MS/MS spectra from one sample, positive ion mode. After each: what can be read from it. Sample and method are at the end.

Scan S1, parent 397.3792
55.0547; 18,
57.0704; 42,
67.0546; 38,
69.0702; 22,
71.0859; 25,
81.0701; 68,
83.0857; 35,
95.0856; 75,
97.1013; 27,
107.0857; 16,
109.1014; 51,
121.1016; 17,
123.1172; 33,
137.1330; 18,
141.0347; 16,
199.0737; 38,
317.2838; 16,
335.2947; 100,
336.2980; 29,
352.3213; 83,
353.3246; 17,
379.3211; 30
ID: Losses from the precursor: C2H7N to 352.3213. By mass alone: 137.1330 C10H17+, 123.1172 C9H15+, 121.1016 C9H13+, 109.1014 C8H13+, 107.0857 C8H11+, 97.1013 C7H13+, 95.0856 C7H11+, 83.0857 C6H11+, 81.0701 C6H9+, 71.0859 C5H11+, 69.0702 C5H9+, 67.0546 C5H7+, 57.0704 C4H9+, 55.0547 C4H7+. Formula candidates: C24H49N2O2+ (71% of fragment height). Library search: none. Retention time: 335 s.

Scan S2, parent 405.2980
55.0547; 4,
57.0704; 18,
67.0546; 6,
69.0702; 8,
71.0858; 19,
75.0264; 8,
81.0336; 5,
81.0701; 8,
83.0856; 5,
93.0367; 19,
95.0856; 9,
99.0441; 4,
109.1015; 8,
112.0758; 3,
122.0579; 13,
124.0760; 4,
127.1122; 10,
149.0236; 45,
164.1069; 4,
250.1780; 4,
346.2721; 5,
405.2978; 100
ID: By mass alone: 127.1122 C8H15O+, 124.0760 C7H10NO+, 112.0758 C6H10NO+, 109.1015 C8H13+, 99.0441 C5H7O2+, 95.0856 C7H11+, 83.0856 C6H11+, 81.0701 C6H9+, 81.0336 C5H5O+, 71.0858 C5H11+, 69.0702 C5H9+, 67.0546 C5H7+, 57.0704 C4H9+, 55.0547 C4H7+. No formula scored well. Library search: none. Retention time: 339 s.

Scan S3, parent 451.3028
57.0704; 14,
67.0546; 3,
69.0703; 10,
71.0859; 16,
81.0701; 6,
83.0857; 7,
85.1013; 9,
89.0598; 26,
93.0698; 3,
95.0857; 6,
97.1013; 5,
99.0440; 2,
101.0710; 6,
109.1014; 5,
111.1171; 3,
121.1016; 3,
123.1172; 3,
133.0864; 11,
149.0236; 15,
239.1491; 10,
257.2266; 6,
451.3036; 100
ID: By mass alone: 133.0864 C6H13O3+, 123.1172 C9H15+, 121.1016 C9H13+, 111.1171 C8H15+, 109.1014 C8H13+, 101.0710 C4H9N2O+, 99.0440 C5H7O2+, 97.1013 C7H13+, 95.0857 C7H11+, 93.0698 C7H9+, 89.0598 C4H9O2+, 85.1013 C6H13+, 83.0857 C6H11+, 81.0701 C6H9+, 71.0859 C5H11+, 69.0703 C5H9+, 67.0546 C5H7+, 57.0704 C4H9+. Often a marker: 133.0864 (polyethylene glycol unit), 89.0598 (polyethylene glycol unit); isomers are possible. No formula scored well. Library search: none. Retention time: 338 s.

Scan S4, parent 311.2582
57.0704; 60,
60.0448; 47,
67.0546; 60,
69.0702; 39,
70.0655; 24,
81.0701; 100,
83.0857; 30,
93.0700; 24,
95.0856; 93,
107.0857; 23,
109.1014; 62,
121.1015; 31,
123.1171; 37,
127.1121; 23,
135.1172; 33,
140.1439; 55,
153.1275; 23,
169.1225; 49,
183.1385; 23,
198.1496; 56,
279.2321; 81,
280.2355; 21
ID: Losses from the precursor: CH4O to 279.2321. By mass alone: 169.1225 C10H17O2+, 153.1275 C10H17O+, 135.1172 C10H15+, 127.1121 C8H15O+, 123.1171 C9H15+, 121.1015 C9H13+, 109.1014 C8H13+, 107.0857 C8H11+, 95.0856 C7H11+, 93.0700 C7H9+, 83.0857 C6H11+, 81.0701 C6H9+, 70.0655 C4H8N+, 69.0702 C5H9+, 67.0546 C5H7+, 60.0448 C2H6NO+, 57.0704 C4H9+. Often a marker: 70.0655 (proline immonium); isomers are possible. No formula scored well. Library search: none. Retention time: 337 s.

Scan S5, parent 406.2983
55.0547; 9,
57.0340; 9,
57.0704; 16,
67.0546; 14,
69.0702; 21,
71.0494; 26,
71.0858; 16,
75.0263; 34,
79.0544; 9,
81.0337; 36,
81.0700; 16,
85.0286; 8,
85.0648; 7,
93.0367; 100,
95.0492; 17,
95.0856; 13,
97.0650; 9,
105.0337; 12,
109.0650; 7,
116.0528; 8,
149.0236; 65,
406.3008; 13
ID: Formula candidates: C21H44NO4S+ (100% of fragment height). Under C21H44NO4S+: peaks explained: 116.0528 C5H10NS+, 109.0650 C7H9O+, 105.0337 C7H5O+, 97.0650 C6H9O+, 95.0856 C7H11+, 95.0492 C6H7O+, 93.0367 C3H9OS+, 85.0648 C5H9O+, 85.0286 C4H5O2+, 81.0700 C6H9+, 81.0337 C5H5O+, 79.0544 C6H7+, 75.0263 C3H7S+, 71.0858 C5H11+, 71.0494 C4H7O+, 69.0702 C5H9+, 67.0546 C5H7+, 57.0704 C4H9+, 57.0340 C3H5O+, 55.0547 C4H7+. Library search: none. Retention time: 333 s.

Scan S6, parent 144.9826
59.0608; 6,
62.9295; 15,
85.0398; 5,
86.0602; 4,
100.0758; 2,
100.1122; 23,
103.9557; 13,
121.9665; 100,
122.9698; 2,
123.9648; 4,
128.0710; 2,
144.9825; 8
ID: Reads as inorganic or metal-containing ion. Estimated probability 0.80. Retention time: 339 s.

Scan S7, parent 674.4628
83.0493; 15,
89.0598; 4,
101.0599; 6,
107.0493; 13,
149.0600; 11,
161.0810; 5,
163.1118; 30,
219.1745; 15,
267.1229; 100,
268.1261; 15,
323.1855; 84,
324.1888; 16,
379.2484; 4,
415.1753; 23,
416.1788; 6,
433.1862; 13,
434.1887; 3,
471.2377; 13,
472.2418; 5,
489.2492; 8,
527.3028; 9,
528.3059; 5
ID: [M+NH4]+ of C39H60O8, probably CC(C)(C)c1cc(CCC(=O)OCC(CO)(CO)COC(=O)CCc2cc(C(C)(C)C)c(O)c(C(C)(C)C)c2)cc(C(C)(C)C)c1O. Likely class: Benzene and substituted derivatives. Estimated probability 0.76. Retention time: 337 s.
Chance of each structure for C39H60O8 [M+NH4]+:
  CC(C)(C)c1cc(CCC(=O)OCC(CO)(CO)COC(=O)CCc2cc(C(C)(C)C)c(O)c(C(C)(C)C)c2)cc(C(C)(C)C)c1O: 0.76
  none of these: 0.24
Annotated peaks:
  83.0493 C5H7O+
  101.0599 C5H9O2+
  107.0493 C7H7O+ hydroxybenzyl
  149.0600 C9H9O2+
  161.0810 C7H13O4+
  163.1118 C11H15O+
  219.1745 C15H23O+ (piece *Cc1cc(C(C)(C)C)c(O)c(C(C)(C)C)c1)
  267.1229 C14H19O5+
  323.1855 C18H27O5+
  433.1862 C23H29O8+
  489.2492 C27H37O8+

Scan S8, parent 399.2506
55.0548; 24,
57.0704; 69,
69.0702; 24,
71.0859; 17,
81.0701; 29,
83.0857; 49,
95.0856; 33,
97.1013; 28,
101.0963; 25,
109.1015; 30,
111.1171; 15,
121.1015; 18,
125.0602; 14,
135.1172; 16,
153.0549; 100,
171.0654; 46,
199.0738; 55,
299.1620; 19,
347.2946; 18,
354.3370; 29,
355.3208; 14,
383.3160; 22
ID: [M+H]+ of C18H39O7P; best candidate, uncertain: Tri(butoxyethyl)phosphate, CCCCOCCOP(=O)(OCCOCCCC)OCCOCCCC. Estimated probability 0.63. Retention time: 339 s.
Chance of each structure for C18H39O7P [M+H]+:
  Tri(butoxyethyl)phosphate, CCCCOCCOP(=O)(OCCOCCCC)OCCOCCCC: 0.63
  tris[2-(2-methylpropoxy)ethyl] phosphate, CC(C)COCCOP(=O)(OCCOCC(C)C)OCCOCC(C)C: 0.03
  tris(2-butan-2-yloxyethyl) phosphate, CCC(C)OCCOP(=O)(OCCOC(C)CC)OCCOC(C)CC: 0.03
  none of these: 0.31
Annotated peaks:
  55.0548 C4H7+
  57.0704 C4H9+
  69.0702 C5H9+
  71.0859 C5H11+
  81.0701 C6H9+
  83.0857 C6H11+
  95.0856 C7H11+
  97.1013 C7H13+
  101.0963 C6H13O+
  109.1015 C8H13+
  111.1171 C8H15+
  121.1015 C9H13+
  125.0602 C7H9O2+
  135.1172 C10H15+
  153.0549 C8H9O3+
  171.0654 C8H11O4+
  199.0738 C6H16O5P+
  299.1620 C12H28O6P+

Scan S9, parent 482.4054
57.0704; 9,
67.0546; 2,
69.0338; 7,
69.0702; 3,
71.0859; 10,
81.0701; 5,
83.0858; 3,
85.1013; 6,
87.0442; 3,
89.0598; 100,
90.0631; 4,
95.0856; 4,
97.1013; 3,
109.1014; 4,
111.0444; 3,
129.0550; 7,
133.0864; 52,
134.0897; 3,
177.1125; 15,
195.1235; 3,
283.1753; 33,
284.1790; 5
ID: C25H56NO7+; most likely C25H52O7 as [M+NH4]+. No structure assigned. Estimated probability 0.83. Retention time: 334 s.
Chance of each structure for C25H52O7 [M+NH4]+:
  CCCCCCCCCCCCCOCCOCCOCCOCCOCCOCCO: 0.13
  CCCCCCCCCCCC(C)OCCOCCOCCOCCOCCOCCO (in silico): 0.07
  none of these: 0.80
Annotated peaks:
  57.0704 C4H9+
  69.0338 C4H5O+
  71.0859 C5H11+
  81.0701 C6H9+
  85.1013 C6H13+
  129.0550 C6H9O3+
  283.1753 C12H27O7+

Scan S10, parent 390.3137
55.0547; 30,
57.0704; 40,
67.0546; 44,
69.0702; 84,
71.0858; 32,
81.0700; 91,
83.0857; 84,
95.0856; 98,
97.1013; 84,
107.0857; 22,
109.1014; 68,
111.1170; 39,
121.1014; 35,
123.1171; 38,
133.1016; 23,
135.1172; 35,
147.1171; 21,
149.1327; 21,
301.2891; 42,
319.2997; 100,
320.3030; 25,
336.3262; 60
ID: By mass alone: 149.1327 C11H17+, 147.1171 C11H15+, 135.1172 C10H15+, 133.1016 C10H13+, 123.1171 C9H15+, 121.1014 C9H13+, 111.1170 C8H15+, 109.1014 C8H13+, 107.0857 C8H11+, 97.1013 C7H13+, 95.0856 C7H11+, 83.0857 C6H11+, 81.0700 C6H9+, 71.0858 C5H11+, 69.0702 C5H9+, 67.0546 C5H7+, 57.0704 C4H9+, 55.0547 C4H7+. No formula scored well. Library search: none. Retention time: 337 s.

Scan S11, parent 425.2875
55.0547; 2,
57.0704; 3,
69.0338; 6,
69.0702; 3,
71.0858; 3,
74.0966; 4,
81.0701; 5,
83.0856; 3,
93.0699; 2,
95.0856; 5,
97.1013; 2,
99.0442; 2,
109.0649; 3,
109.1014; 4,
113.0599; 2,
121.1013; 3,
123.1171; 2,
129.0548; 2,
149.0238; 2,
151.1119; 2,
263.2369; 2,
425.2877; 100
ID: C22H42NaO6+; most likely C22H42O6 as [M+Na]+. No structure assigned. Estimated probability 0.82. Retention time: 333 s.
Annotated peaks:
  55.0547 C4H7+
  57.0704 C4H9+
  69.0338 C4H5O+
  69.0702 C5H9+
  71.0858 C5H11+
  81.0701 C6H9+
  83.0856 C6H11+
  93.0699 C7H9+
  95.0856 C7H11+
  97.1013 C7H13+
  99.0442 C5H7O2+
  109.0649 C7H9O+
  109.1014 C8H13+
  113.0599 C6H9O2+
  121.1013 C9H13+
  123.1171 C9H15+
  129.0548 C6H9O3+
  151.1119 C10H15O+
  263.2369 C18H31O+
  425.2877 precursor

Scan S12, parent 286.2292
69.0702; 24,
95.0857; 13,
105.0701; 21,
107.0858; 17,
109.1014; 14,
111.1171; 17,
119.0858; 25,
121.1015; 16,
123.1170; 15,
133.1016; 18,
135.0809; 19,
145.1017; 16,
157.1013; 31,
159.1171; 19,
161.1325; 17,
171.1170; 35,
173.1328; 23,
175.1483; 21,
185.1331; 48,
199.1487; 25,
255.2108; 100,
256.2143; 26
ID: By mass alone: 173.1328 C13H17+, 171.1170 C13H15+, 161.1325 C12H17+, 159.1171 C12H15+, 157.1013 C12H13+, 145.1017 C11H13+, 133.1016 C10H13+, 123.1170 C9H15+, 121.1015 C9H13+, 119.0858 C9H11+, 111.1171 C8H15+, 109.1014 C8H13+, 107.0858 C8H11+, 105.0701 C8H9+, 95.0857 C7H11+, 69.0702 C5H9+. No formula scored well. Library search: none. Retention time: 339 s.

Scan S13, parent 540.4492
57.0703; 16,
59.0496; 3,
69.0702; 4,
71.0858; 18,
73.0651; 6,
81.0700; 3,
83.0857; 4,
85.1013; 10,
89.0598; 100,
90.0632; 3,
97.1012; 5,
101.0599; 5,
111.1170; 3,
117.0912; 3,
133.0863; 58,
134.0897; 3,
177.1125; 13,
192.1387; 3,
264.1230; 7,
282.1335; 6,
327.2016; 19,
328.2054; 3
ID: Tentatively CCCCCCCCCCCCCCOCCOCCOCCOCCOCCOCCOCCO or a related isomer (C28H58O8, [M+NH4]+). Likely class: Organooxygen compounds. Estimated probability 0.57. Retention time: 340 s.
Chance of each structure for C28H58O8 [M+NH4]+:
  CCCCCCCCCCCCCCOCCOCCOCCOCCOCCOCCOCCO: 0.57
  none of these: 0.43
Annotated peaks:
  57.0703 C4H9+
  69.0702 C5H9+
  71.0858 C5H11+
  73.0651 C4H9O+
  85.1013 C6H13+
  97.1012 C7H13+
  101.0599 C5H9O2+
  327.2016 C14H31O8+

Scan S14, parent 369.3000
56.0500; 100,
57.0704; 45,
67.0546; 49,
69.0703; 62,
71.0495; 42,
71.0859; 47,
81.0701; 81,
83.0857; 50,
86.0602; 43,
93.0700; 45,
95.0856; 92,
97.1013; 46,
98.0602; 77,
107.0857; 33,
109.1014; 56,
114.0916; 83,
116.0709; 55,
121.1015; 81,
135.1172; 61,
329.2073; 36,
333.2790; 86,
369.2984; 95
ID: Losses from the precursor: 2 H2O to 333.2790. By mass alone: 135.1172 C10H15+, 121.1015 C9H13+, 116.0709 C5H10NO2+, 114.0916 C6H12NO+, 109.1014 C8H13+, 107.0857 C8H11+, 98.0602 C5H8NO+, 97.1013 C7H13+, 95.0856 C7H11+, 93.0700 C7H9+, 86.0602 C4H8NO+, 83.0857 C6H11+, 81.0701 C6H9+, 71.0859 C5H11+, 71.0495 C4H7O+, 69.0703 C5H9+, 67.0546 C5H7+, 57.0704 C4H9+, 56.0500 C3H6N+. No formula scored well. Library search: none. Retention time: 334 s.

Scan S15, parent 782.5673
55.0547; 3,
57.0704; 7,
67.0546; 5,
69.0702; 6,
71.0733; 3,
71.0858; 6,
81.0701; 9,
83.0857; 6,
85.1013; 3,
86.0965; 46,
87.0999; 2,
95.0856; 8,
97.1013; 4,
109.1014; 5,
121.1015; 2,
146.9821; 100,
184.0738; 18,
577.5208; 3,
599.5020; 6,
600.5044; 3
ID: C42H82NNaO8P+; most likely C42H82NO8P as [M+Na]+. No structure assigned. Likely class: Glycerophospholipids. Estimated probability 0.72. Retention time: 334 s.
Annotated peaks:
  57.0704 C4H9+
  67.0546 C5H7+
  69.0702 C5H9+
  71.0858 C5H11+
  81.0701 C6H9+
  83.0857 C6H11+
  86.0965 C5H12N+
  95.0856 C7H11+
  109.1014 C8H13+
  146.9821 C2H5NaO4P+
  599.5020 C37H68NaO4+

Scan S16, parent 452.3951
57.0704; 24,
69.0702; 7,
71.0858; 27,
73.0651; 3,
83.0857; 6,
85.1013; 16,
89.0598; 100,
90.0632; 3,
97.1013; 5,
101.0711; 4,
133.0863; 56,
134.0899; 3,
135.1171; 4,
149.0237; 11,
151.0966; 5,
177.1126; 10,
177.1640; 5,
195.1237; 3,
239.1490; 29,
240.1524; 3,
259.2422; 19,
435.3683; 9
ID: Tentatively CCCCCCCCCCCCCCOCCOCCOCCOCCOCCO or a related isomer (C24H50O6, [M+NH4]+). Likely class: Organooxygen compounds. Estimated probability 0.54. Retention time: 341 s.
Chance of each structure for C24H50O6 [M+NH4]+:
  CCCCCCCCCCCCCCOCCOCCOCCOCCOCCO: 0.54
  none of these: 0.46
Annotated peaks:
  57.0704 C4H9+
  69.0702 C5H9+
  71.0858 C5H11+
  83.0857 C6H11+
  85.1013 C6H13+
  97.1013 C7H13+
  151.0966 C6H15O4+
  177.1640 C13H21+
  239.1490 C10H23O6+
  435.3683 C24H51O6+ (NH3 lost)

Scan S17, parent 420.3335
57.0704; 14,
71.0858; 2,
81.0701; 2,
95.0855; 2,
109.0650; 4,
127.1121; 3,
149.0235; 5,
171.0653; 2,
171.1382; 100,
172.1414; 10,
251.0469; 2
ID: [M+NH4]+ of C22H42O6, probably Triethylene glycol bis(2-ethylhexanoate), CCCCC(CC)C(=O)OCCOCCOCCOC(=O)C(CC)CCCC. Estimated probability 0.85. Retention time: 340 s.
Chance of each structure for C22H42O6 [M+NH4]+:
  Triethylene glycol bis(2-ethylhexanoate), CCCCC(CC)C(=O)OCCOCCOCCOC(=O)C(CC)CCCC: 0.85
  none of these: 0.15
Annotated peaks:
  57.0704 C4H9+ (piece *CCCC)
  109.0650 C7H9O+
  171.1382 C10H19O2+ (piece *CCOC(=O)C(CC)CCCC)

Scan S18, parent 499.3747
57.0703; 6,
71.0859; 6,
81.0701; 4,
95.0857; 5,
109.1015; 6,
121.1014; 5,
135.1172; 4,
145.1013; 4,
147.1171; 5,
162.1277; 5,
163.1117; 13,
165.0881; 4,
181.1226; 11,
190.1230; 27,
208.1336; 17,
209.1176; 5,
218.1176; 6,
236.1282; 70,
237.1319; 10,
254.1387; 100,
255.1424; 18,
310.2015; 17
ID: Tentative composition C27H51N2O6+. Estimated probability 0.61. Retention time: 341 s.
Annotated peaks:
  57.0703 C4H9+
  71.0859 C5H11+
  95.0857 C7H11+
  109.1015 C8H13+
  121.1014 C9H13+
  145.1013 C11H13+
  147.1171 C11H15+
  162.1277 C11H16N+
  163.1117 C11H15O+
  165.0881 C5H13N2O4+
  181.1226 C11H17O2+
  190.1230 C12H16NO+
  208.1336 C12H18NO2+
  209.1176 C12H17O3+
  218.1176 C13H16NO2+
  236.1282 C13H18NO3+
  254.1387 C13H20NO4+
  310.2015 C17H28NO4+

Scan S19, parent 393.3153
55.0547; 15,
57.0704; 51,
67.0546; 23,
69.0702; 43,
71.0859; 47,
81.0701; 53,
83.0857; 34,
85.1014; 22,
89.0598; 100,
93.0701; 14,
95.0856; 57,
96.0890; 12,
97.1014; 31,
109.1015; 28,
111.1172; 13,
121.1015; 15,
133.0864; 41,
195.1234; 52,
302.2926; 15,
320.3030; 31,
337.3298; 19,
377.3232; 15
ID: Tentative composition C28H41O+. The call may need more than this one scan. Estimated probability 0.60. Retention time: 338 s.
Chance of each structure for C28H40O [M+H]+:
  Ergosta-4,6,8(14),22-tetraen-3-one, CC(C)C(C)C=CC(C)C1CCC2=C3C=CC4=CC(=O)CCC4(C)C3CCC21C: 0.15
  none of these: 0.85
Annotated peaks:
  55.0547 C4H7+
  57.0704 C4H9+
  67.0546 C5H7+
  69.0702 C5H9+
  71.0859 C5H11+
  81.0701 C6H9+
  83.0857 C6H11+
  85.1014 C6H13+
  93.0701 C7H9+
  95.0856 C7H11+
  97.1014 C7H13+
  109.1015 C8H13+
  111.1172 C8H15+
  121.1015 C9H13+

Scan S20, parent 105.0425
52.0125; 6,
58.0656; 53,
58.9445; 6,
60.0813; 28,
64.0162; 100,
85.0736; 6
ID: Tentative composition C4H6N2Na+. A better scan would help confirm this. Estimated probability 0.80. Retention time: 336 s.
Annotated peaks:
  64.0162 C2H3NNa+ (C2H3N lost)

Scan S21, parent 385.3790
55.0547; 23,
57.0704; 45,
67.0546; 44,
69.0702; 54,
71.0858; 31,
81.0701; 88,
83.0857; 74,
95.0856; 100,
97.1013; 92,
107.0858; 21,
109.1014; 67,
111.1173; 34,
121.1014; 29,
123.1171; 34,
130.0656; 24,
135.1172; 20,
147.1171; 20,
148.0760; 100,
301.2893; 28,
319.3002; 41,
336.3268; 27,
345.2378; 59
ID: Formula candidates: C23H49N2O2+ (86% of fragment height). The first would be C23H48N2O2 as [M+H]+. Under C23H49N2O2+: peaks explained: 336.3268 C22H42NO+, 147.1171 C11H15+, 135.1172 C10H15+, 123.1171 C9H15+, 121.1014 C9H13+, 111.1173 C8H15+, 109.1014 C8H13+, 107.0858 C8H11+, 97.1013 C7H13+, 95.0856 C7H11+, 83.0857 C6H11+, 81.0701 C6H9+, 71.0858 C5H11+, 69.0702 C5H9+, 67.0546 C5H7+, 57.0704 C4H9+, 55.0547 C4H7+. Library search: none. Retention time: 343 s.

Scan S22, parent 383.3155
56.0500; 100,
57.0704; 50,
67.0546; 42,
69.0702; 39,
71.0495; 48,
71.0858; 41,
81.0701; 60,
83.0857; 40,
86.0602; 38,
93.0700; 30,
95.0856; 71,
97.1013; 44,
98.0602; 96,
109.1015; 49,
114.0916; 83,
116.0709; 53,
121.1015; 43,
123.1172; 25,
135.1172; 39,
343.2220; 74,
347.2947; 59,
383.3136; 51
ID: Losses from the precursor: 2 H2O to 347.2947. By mass alone: 135.1172 C10H15+, 123.1172 C9H15+, 121.1015 C9H13+, 116.0709 C5H10NO2+, 114.0916 C6H12NO+, 109.1015 C8H13+, 98.0602 C5H8NO+, 97.1013 C7H13+, 95.0856 C7H11+, 93.0700 C7H9+, 86.0602 C4H8NO+, 83.0857 C6H11+, 81.0701 C6H9+, 71.0858 C5H11+, 71.0495 C4H7O+, 69.0702 C5H9+, 67.0546 C5H7+, 57.0704 C4H9+, 56.0500 C3H6N+. No formula scored well. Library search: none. Retention time: 339 s.

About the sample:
Organism or sample type: Mus musculus
Acquired on: Q Exactive
Study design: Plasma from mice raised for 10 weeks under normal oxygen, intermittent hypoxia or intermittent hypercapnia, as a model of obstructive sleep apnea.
Time: 10 weeks
Material: blood plasma
Study: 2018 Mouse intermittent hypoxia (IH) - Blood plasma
Tags: intermittent hypoxia, Blood plasma
